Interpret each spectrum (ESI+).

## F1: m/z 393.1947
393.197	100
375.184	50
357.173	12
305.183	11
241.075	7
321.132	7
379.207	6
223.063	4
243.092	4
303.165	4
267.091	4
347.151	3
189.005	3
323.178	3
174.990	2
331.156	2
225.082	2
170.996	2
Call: Mass differences fit H2O to 375.184, 2 H2O to 357.173. Retention time: 12.1 min. Energy setting: 32.

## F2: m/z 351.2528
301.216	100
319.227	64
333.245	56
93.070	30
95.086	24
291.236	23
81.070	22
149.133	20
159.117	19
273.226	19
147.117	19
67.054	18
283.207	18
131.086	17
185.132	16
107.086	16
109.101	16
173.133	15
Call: Mass differences fit CH4O to 319.227. Fragments with one fitting formula: 173.133 C13H17+, 159.117 C12H15+, 149.133 C11H17+, 147.117 C11H15+, 131.086 C10H11+, 109.101 C8H13+, 107.086 C8H11+, 95.086 C7H11+, 93.070 C7H9+, 81.070 C6H9+, 67.054 C5H7+. Retention time: 12.1 min. Energy setting: 32.

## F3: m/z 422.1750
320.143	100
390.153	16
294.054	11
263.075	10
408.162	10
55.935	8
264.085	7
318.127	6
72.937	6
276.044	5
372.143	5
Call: Likely iron adduct ion: FeC16H35N4O3Cl+. Retention time: 12.1 min. Energy setting: 32.

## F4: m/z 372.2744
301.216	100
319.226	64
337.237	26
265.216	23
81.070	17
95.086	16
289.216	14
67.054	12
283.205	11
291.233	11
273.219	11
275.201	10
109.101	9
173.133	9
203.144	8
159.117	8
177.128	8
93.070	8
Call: Likely formula C20H34O5 ([M+NH4]+, ion C20H38NO5+). Class: Fatty Acyls. Retention time: 12.1 min. Energy setting: 32.
Ranked candidates for C20H34O5 [M+NH4]+: alprostadil, CCCCCC(O)C=CC1C(O)CC(=O)C1CCCCCCC(=O)O (30%); CCCCCC1C(=O)CC(O)C1C=CC(O)CCCCCCC(=O)O (6%); Prostaglandin H1, CCCCCC(O)C=CC1C2CC(OO2)C1CCCCCCC(=O)O (5%); CCCCCC(O)C=CC1CC(O)C(=O)C1CCCCCCC(=O)O (5%); other (54%)
Peak formulas, by exact mass: m/z 67.054 C5H7+; m/z 81.070 C6H9+; m/z 93.070 C7H9+; m/z 95.086 C7H11+; m/z 109.101 C8H13+; m/z 159.117 C12H15+; m/z 173.133 C13H17+; m/z 177.128 C12H17O+; m/z 203.144 C14H19O+; m/z 265.216 C17H29O2+; m/z 275.201 C18H27O2+; m/z 283.205 C20H27O+; m/z 289.216 C19H29O2+; m/z 291.233 C19H31O2+; m/z 301.216 C20H29O2+; m/z 319.226 C20H31O3+; m/z 337.237 C20H33O4+

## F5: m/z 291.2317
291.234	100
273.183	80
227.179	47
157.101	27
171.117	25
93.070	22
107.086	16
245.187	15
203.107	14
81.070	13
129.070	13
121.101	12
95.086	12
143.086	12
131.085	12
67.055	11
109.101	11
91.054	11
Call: Fragments with one fitting formula: 131.085 C10H11+, 121.101 C9H13+, 109.101 C8H13+, 107.086 C8H11+, 95.086 C7H11+, 93.070 C7H9+, 91.054 C7H7+, 81.070 C6H9+, 67.055 C5H7+. The spectrum may be mixed. Retention time: 12.1 min. Energy setting: 32.

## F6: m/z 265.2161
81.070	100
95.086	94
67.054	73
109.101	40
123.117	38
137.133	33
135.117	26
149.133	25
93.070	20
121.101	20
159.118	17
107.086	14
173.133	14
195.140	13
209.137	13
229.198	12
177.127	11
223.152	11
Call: Candidate ion formulas, none certain: C17H29O2+ 0.87. If C17H29O2+: peaks explained: 177.127 C12H17O+, 149.133 C11H17+, 137.133 C10H17+, 135.117 C10H15+, 123.117 C9H15+, 121.101 C9H13+, 109.101 C8H13+, 107.086 C8H11+, 95.086 C7H11+, 93.070 C7H9+, 81.070 C6H9+, 67.054 C5H7+. Retention time: 12.1 min. Energy setting: 32.

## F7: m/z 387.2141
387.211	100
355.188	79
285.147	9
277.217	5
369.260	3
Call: Mass differences fit CH4O to 355.188. Candidate ion formulas, none certain: C21H32NaO5+ 0.16. Retention time: 12.1 min. Energy setting: 32.

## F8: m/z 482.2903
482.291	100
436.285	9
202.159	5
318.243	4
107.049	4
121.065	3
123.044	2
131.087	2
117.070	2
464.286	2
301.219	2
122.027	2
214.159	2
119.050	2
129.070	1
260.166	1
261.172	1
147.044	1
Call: Ion formula C29H40NO5+; adduct and structure open. This scan alone may not settle the call. Retention time: 12.2 min. Energy setting: 32.
Peak formulas, by exact mass: m/z 107.049 C7H7O+; m/z 117.070 C9H9+; m/z 119.050 C8H7O+; m/z 121.065 C8H9O+; m/z 123.044 C7H7O2+; m/z 129.070 C10H9+; m/z 131.087 C10H11+; m/z 147.044 C9H7O2+; m/z 202.159 C14H20N+; m/z 214.159 C15H20N+; m/z 260.166 C16H22NO2+; m/z 261.172 C16H23NO2+•; m/z 318.243 C20H32NO2+; m/z 436.285 C28H38NO3+; m/z 482.291 precursor

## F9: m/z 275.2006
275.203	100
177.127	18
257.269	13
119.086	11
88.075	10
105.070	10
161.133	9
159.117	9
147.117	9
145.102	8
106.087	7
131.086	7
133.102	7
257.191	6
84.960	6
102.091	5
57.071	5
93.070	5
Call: Mass differences fit H2O to 257.191. Fragments with one fitting formula: 161.133 C12H17+, 159.117 C12H15+, 147.117 C11H15+, 133.102 C10H13+, 119.086 C9H11+, 105.070 C8H9+, 93.070 C7H9+, 57.071 C4H9+. The spectrum may be mixed. Retention time: 12.2 min. Energy setting: 32.

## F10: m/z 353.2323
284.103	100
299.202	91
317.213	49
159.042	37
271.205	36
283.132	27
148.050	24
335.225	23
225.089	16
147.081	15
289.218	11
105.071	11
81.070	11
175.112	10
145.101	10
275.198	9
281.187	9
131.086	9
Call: Likely formula C20H32O5 ([M+H]+, ion C20H33O5+). Retention time: 12.2 min. Energy setting: 32.

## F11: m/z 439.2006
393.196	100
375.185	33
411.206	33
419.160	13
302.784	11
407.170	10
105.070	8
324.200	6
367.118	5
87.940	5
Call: Mass differences fit CO to 411.206, CH2O2 to 393.196, CH2O2 + H2O to 375.185. Fragments with one fitting formula: 105.070 C8H9+. Candidate ion formulas, none certain: C28H27N2O3+ 0.26; C20H31N4O5S+ 0.17; C24H33NaO4P+ 0.09. Retention time: 12.2 min. Energy setting: 32.

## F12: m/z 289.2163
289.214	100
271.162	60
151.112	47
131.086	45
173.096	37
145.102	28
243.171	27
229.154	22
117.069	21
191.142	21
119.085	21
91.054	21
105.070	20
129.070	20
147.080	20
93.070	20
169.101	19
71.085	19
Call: Fragments with one fitting formula: 151.112 C10H15O+, 145.102 C11H13+, 131.086 C10H11+, 129.070 C10H9+, 119.085 C9H11+, 117.069 C9H9+, 105.070 C8H9+, 93.070 C7H9+, 91.054 C7H7+, 71.085 C5H11+. Possible markers: 91.054 (benzyl or tropylium). Retention time: 12.2 min. Energy setting: 32.

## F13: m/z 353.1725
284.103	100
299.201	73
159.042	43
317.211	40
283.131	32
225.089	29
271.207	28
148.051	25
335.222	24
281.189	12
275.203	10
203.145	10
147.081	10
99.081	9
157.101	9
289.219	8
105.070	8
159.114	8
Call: Ion formula probably C20H26NaO4+. The spectrum may be mixed. Retention time: 12.2 min. Energy setting: 32.
Peak formulas, by exact mass: m/z 99.081 C6H11O+; m/z 105.070 C8H9+; m/z 147.081 C10H11O+; m/z 148.051 C9H8O2+•; m/z 157.101 C12H13+; m/z 159.042 C8H8NaO2+; m/z 225.089 C13H14NaO2+; m/z 281.189 C18H26NaO+; m/z 283.131 C16H20NaO3+; m/z 284.103 C15H17NaO4+•

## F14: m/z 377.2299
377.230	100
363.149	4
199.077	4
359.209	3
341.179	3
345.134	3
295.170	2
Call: Ion formula C20H34NaO5+; adduct and structure open. This scan alone may not settle the call. Retention time: 12.2 min. Energy setting: 32.

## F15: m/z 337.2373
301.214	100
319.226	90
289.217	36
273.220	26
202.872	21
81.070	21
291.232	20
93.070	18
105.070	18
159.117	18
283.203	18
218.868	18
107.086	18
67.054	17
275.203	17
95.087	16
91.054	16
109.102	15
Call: Ion formula C20H33O4+; adduct and structure open. Retention time: 12.2 min. Energy setting: 32.

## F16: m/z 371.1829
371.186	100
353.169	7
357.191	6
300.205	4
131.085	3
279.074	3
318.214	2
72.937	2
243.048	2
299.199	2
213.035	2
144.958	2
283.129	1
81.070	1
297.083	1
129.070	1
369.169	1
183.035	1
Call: Fragments with one fitting formula: 131.085 C10H11+, 129.070 C10H9+, 81.070 C6H9+. Retention time: 12.2 min. Energy setting: 32.

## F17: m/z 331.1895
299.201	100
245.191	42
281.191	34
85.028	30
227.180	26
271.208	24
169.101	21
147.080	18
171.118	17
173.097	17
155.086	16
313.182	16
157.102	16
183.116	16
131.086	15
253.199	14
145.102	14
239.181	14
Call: Mass differences fit C3H2O3 to 245.191. Candidate ion formulas, none certain: C20H27O4+ 0.82. The first would be C20H26O4 as [M+H]+. If C20H27O4+: main product ions: 245.191 C17H25O+, 227.180 C17H23+, 173.097 C12H13O+, 171.118 C13H15+, 169.101 C13H13+, 157.102 C12H13+, 155.086 C12H11+, 147.080 C10H11O+, 145.102 C11H13+, 131.086 C10H11+, 85.028 C4H5O2+. Retention time: 12.2 min. Energy setting: 32.

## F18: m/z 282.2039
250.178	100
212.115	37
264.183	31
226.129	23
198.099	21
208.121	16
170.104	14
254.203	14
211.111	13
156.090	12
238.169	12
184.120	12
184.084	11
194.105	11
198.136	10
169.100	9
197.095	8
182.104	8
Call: Mass differences fit CH4O to 250.178. Fragments with one fitting formula: 170.104 C6H12N5O+. The spectrum may be mixed. Retention time: 12.2 min. Energy setting: 32.

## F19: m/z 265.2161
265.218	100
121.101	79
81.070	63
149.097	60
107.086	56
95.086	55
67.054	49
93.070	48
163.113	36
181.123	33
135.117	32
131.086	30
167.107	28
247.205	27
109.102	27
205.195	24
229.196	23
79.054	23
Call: Mass differences fit H2O to 247.205, 2 H2O to 229.196, C2H4O2 to 205.195. Fragments with one fitting formula: 167.107 C10H15O2+, 135.117 C10H15+, 121.101 C9H13+, 109.102 C8H13+, 107.086 C8H11+, 95.086 C7H11+, 93.070 C7H9+, 81.070 C6H9+, 79.054 C6H7+, 67.054 C5H7+. Retention time: 12.2 min. Energy setting: 32.

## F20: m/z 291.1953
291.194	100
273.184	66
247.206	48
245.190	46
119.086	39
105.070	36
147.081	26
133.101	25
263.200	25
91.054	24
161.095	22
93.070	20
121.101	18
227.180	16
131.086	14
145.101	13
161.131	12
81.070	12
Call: Mass differences fit H2O to 273.184, CO to 263.200, CO2 to 247.206, CH2O2 to 245.190. Fragments with one fitting formula: 145.101 C11H13+, 133.101 C10H13+, 131.086 C10H11+, 121.101 C9H13+, 119.086 C9H11+, 105.070 C8H9+, 93.070 C7H9+, 91.054 C7H7+, 81.070 C6H9+. Possible markers: 91.054 (benzyl or tropylium). Retention time: 12.2 min. Energy setting: 32.

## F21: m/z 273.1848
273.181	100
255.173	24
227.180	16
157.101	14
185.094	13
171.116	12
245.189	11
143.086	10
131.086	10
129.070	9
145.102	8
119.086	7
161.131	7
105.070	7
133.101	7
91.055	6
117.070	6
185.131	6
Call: Mass differences fit CO to 245.189, CH2O2 to 227.180. Fragments with one fitting formula: 157.101 C12H13+, 145.102 C11H13+, 143.086 C11H11+, 133.101 C10H13+, 131.086 C10H11+, 129.070 C10H9+, 119.086 C9H11+, 117.070 C9H9+, 105.070 C8H9+, 91.055 C7H7+. Possible markers: 91.055 (benzyl or tropylium). Retention time: 12.2 min. Energy setting: 32.

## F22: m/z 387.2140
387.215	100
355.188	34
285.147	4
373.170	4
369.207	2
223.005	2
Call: Likely formula C21H32O5 ([M+Na]+, ion C21H32NaO5+). This scan alone may not settle the call. Retention time: 12.2 min. Energy setting: 32.
Ranked candidates for C21H32O5 [M+Na]+: Hericenol D, COCc1c(CO)cc(OC)c(CC=C(C)CC=CC(C)(C)OC)c1O (10%); COC(C)(C)C(O)CCC(C)C1CCC(C)c2c(O)cc(C(=O)O)cc21 (5%); COCc1c(CO)cc(OC)c(CC=C(C)CC(C=C(C)C)OC)c1O (3%); other (82%)
Peak formulas, by exact mass: m/z 285.147 C16H22NaO3+; m/z 355.188 C20H28NaO4+; m/z 387.215 precursor

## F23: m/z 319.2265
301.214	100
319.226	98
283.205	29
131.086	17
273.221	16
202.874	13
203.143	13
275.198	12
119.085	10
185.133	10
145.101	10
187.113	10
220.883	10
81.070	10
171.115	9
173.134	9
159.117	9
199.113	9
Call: Ion formula C20H31O3+; adduct and structure open. Retention time: 12.2 min. Energy setting: 32.

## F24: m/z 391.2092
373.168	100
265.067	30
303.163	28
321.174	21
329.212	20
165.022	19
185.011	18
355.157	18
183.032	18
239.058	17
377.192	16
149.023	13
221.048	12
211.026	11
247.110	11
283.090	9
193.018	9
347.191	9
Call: Ion formula probably C20H32NaO6+. This scan alone may not settle the call. Much of the strong signal is not assigned to this ion. The spectrum may be mixed. Retention time: 12.2 min. Energy setting: 32.

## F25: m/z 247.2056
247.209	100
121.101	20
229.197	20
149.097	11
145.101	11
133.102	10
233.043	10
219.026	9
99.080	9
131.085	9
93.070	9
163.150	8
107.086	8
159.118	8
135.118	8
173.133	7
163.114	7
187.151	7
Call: Fragments with one fitting formula: 133.102 C10H13+, 131.085 C10H11+, 121.101 C9H13+, 107.086 C8H11+, 99.080 C6H11O+, 93.070 C7H9+. Retention time: 12.2 min. Energy setting: 32.

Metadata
Species: Homo sapiens
MS platform: Thermo Q Exactive HF-X Orbitrap
Run details: material: seminal plasma; clinical group: low semen quality; birth outcome: Not-live birth; seminal quality: LSQ; chromatography: Reversed phase; Acquity UPLC HSS T3 C18 (100 x 2.1mm, 1.8um)
Study: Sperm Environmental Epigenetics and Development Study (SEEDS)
